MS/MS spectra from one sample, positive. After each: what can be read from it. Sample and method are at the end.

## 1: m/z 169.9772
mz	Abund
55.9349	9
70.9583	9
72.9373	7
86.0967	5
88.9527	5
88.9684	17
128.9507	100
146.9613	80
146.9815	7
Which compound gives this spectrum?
Likely inorganic or metal-containing ion. (p = 0.80). Retention time: 2.8 min.

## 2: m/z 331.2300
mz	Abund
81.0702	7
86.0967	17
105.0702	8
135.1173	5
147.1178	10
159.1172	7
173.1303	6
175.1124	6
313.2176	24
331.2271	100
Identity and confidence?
By mass alone: 105.0702 C8H9+, 86.0967 C5H12N+, 81.0702 C6H9+. Commonly read as 86.0967 (leucine or isoleucine immonium), though other structures fit. Retention time: 2.8 min.

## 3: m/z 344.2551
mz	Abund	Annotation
72.0811	48	C4H10N+
86.0965	100	C5H12N+
185.1649	84	C10H21N2O+
213.1600	24	C11H21N2O2+
245.1869	6	C12H25N2O3+ (C5H9NO lost)
Identity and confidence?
Tentatively Val-Leu-Ile, CCC(C)C(NC(=O)C(CC(C)C)NC(=O)C(N)C(C)C)C(=O)O or a related isomer (C17H33N3O4, [M+H]+). Likely class: Polypeptides. (p = 0.52). Retention time: 2.8 min.
Candidates for C17H33N3O4 [M+H]+, with the chance of each: Val-Ile-Ile, CCC(C)C(NC(=O)C(NC(=O)C(N)C(C)C)C(C)CC)C(=O)O 0.06; Val-Ile-Leu, CCC(C)C(NC(=O)C(N)C(C)C)C(=O)NC(CC(C)C)C(=O)O 0.04; Val-Leu-Ile, CCC(C)C(NC(=O)C(CC(C)C)NC(=O)C(N)C(C)C)C(=O)O 0.03; something else 0.87

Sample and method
Species: Rattus norvegicus
Instrument: Q Exactive
Study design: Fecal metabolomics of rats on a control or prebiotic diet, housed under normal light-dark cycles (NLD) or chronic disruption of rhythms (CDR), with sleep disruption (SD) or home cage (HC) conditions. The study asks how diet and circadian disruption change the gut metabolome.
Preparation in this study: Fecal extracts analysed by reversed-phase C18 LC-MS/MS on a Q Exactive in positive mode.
Setting: chronic disruption of rhythms
Material: feces
Treatment: prebiotic diet
Data set: ONR Primary - Rat - fecal
